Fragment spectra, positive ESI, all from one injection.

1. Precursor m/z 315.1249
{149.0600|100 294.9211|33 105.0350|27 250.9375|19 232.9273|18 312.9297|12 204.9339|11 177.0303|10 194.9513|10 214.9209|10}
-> [M+H]+ of C18H18O5; best candidate, uncertain: Diethylene glycol dibenzoate, O=C(OCCOCCOC(=O)c1ccccc1)c1ccccc1. Estimated probability 0.60. Elutes at 87 s.
Fragment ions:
  149.0600 = C9H9O2+
  105.0350 = C7H5O+
Ranked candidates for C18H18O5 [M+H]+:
  Diethylene glycol dibenzoate, O=C(OCCOCCOC(=O)c1ccccc1)c1ccccc1 0.60
  other 0.40

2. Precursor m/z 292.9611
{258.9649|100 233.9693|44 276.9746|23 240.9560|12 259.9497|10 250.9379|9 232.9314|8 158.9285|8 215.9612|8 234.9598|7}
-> Reads as inorganic or metal-containing ion. Estimated probability 0.80. Elutes at 90 s.

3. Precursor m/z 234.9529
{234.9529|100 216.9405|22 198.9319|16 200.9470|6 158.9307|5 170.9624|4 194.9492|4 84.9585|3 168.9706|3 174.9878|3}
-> Reads as inorganic or metal-containing ion. Estimated probability 0.80. Elutes at 98 s.

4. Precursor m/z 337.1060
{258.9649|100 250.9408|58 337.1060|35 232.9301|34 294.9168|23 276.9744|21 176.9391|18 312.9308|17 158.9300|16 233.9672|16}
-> Ion formula probably C18H18NaO5+. This ion alone may not settle the call. Some main peaks are unassigned, so the spectrum may be mixed. Elutes at 99 s.

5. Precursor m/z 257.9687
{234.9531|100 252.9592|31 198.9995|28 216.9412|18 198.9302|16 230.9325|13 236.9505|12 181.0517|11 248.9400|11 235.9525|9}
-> Reads as inorganic or metal-containing ion. Estimated probability 0.80. Elutes at 103 s.

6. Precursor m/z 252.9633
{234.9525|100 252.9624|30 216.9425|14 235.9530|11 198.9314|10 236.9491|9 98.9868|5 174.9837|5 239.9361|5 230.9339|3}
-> Reads as inorganic or metal-containing ion. Estimated probability 0.80. Elutes at 105 s.

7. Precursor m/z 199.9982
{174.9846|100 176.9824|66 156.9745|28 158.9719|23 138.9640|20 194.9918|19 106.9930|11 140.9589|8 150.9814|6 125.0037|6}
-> Reads as inorganic or metal-containing ion. Estimated probability 0.80. Elutes at 107 s.

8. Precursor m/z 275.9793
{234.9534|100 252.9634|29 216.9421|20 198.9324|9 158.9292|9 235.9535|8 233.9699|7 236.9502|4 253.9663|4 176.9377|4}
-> Reads as inorganic or metal-containing ion. Estimated probability 0.80. Elutes at 108 s.

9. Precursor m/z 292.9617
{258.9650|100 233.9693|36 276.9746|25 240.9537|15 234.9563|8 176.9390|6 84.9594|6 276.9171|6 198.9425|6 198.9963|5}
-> Reads as inorganic or metal-containing ion. Estimated probability 0.80. Elutes at 121 s.

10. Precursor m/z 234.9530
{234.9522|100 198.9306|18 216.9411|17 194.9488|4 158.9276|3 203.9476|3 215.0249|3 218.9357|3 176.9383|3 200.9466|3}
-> Reads as inorganic or metal-containing ion. Estimated probability 0.80. Elutes at 131 s.

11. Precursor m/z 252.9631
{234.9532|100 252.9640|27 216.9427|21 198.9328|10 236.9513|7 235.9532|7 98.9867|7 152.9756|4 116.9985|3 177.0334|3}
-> Reads as inorganic or metal-containing ion. Estimated probability 0.80. Elutes at 136 s.

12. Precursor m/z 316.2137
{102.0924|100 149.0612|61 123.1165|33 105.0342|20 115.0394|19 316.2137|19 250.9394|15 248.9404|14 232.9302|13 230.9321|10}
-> Ion C16H30NO5+, likely [M+H]+ of C16H29NO5; structure open. Likely class: Fatty Acyls. Estimated probability 0.85. Elutes at 137 s.
Fragment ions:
  316.2137 = precursor
  149.0612 = C9H9O2+
  123.1165 = C9H15+
  115.0394 = C5H7O3+
  105.0342 = C7H5O+
  102.0924 = C5H12NO+
Ranked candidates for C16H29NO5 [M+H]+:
  COC(=O)CCC(=O)OCCN1C(C)(C)CC(O)CC1(C)C 0.21
  COC(=O)CCC(=O)OC1CC(C)(C)N(CCO)C(C)(C)C1 (in silico) 0.06
  other 0.73

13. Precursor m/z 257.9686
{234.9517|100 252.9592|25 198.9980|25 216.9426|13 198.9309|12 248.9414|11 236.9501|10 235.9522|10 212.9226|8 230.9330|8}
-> Reads as inorganic or metal-containing ion. Estimated probability 0.80. Elutes at 139 s.

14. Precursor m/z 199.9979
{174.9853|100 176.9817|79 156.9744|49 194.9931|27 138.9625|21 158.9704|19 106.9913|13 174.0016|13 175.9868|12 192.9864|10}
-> Reads as inorganic or metal-containing ion. Estimated probability 0.80. Elutes at 140 s.

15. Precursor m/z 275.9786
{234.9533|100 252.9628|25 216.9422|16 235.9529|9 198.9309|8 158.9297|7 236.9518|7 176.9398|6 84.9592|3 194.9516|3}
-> Reads as inorganic or metal-containing ion. Estimated probability 0.80. Elutes at 142 s.

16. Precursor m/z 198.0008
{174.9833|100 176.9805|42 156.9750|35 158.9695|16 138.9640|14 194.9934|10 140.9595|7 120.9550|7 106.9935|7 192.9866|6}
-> Reads as inorganic or metal-containing ion. Estimated probability 0.80. Elutes at 154 s.

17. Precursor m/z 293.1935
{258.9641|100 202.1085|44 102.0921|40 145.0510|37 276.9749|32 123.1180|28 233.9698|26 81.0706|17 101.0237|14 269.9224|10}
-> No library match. No confident formula. Elutes at 157 s.

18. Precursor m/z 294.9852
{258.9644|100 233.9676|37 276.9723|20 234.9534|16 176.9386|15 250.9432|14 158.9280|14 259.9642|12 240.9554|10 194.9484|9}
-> Reads as inorganic or metal-containing ion. Estimated probability 0.80. Elutes at 160 s.

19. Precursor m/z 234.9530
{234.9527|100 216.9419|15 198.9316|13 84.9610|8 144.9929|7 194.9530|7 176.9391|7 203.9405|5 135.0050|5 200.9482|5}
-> Reads as inorganic or metal-containing ion. This scan alone may not settle the call. Estimated probability 0.78. Elutes at 162 s.

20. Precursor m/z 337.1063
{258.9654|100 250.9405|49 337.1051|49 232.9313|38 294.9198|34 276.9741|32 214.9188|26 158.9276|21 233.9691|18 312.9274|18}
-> Ion formula probably C18H18NaO5+. This ion alone may not settle the call. Some main peaks are unassigned, so the spectrum may be mixed. Elutes at 163 s.

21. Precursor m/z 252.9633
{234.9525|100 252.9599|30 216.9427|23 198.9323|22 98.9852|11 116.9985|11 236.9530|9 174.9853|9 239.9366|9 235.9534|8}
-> Reads as inorganic or metal-containing ion. Estimated probability 0.80. Elutes at 165 s.

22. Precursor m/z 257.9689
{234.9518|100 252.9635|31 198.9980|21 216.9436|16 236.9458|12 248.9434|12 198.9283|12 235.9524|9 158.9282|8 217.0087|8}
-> Reads as inorganic or metal-containing ion. Estimated probability 0.80. Elutes at 170 s.

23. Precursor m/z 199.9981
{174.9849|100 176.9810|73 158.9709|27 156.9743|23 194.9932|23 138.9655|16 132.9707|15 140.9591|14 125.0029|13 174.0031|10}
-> Reads as inorganic or metal-containing ion. Estimated probability 0.80. Elutes at 172 s.

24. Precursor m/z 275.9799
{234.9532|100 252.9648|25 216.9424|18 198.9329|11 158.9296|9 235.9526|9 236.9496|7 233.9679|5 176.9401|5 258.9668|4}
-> Reads as inorganic or metal-containing ion. Estimated probability 0.80. Elutes at 173 s.

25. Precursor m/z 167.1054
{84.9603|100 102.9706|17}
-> Reads as inorganic or metal-containing ion. Estimated probability 0.80. Elutes at 183 s.

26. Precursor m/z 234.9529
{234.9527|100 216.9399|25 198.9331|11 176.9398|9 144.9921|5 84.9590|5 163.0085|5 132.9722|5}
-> Reads as inorganic or metal-containing ion. Estimated probability 0.80. Elutes at 194 s.

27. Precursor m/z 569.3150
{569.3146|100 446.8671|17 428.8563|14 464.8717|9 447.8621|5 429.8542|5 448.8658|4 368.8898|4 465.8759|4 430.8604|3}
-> Ion formula probably C24H50NaO13+. This ion alone may not settle the call. Elutes at 198 s.

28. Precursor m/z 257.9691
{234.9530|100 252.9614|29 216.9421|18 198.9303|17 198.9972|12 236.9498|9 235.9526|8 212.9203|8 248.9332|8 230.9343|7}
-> Reads as inorganic or metal-containing ion. Estimated probability 0.80. Elutes at 203 s.

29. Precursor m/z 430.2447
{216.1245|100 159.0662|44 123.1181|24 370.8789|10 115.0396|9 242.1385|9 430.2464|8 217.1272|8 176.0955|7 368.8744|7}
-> [M+H]+ of C21H35NO8, probably COC(=O)CCC(=O)OCCN1C(C)(C)CC(OC(=O)CCC(=O)OC)CC1(C)C. Likely class: Carboxylic acids and derivatives. Estimated probability 0.76. Elutes at 205 s.
Fragment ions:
  430.2464 = precursor
  242.1385 = C12H20NO4+
  216.1245 = C10H18NO4+
  159.0662 = C7H11O4+ from *CCOC(=O)CCC(=O)OC
  123.1181 = C9H15+
  115.0396 = C5H7O3+ from *C(=O)CCC(=O)OC
Ranked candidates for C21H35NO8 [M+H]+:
  COC(=O)CCC(=O)OCCN1C(C)(C)CC(OC(=O)CCC(=O)OC)CC1(C)C 0.76
  other 0.24

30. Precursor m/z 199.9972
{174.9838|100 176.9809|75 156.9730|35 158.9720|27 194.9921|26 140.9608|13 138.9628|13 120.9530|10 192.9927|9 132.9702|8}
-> Reads as inorganic or metal-containing ion. Estimated probability 0.80. Elutes at 206 s.

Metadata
Instrument: impact
Method: C18 RP-UHPLC, positive mode, Bruker Maxis Impact
Run type: blank
Project: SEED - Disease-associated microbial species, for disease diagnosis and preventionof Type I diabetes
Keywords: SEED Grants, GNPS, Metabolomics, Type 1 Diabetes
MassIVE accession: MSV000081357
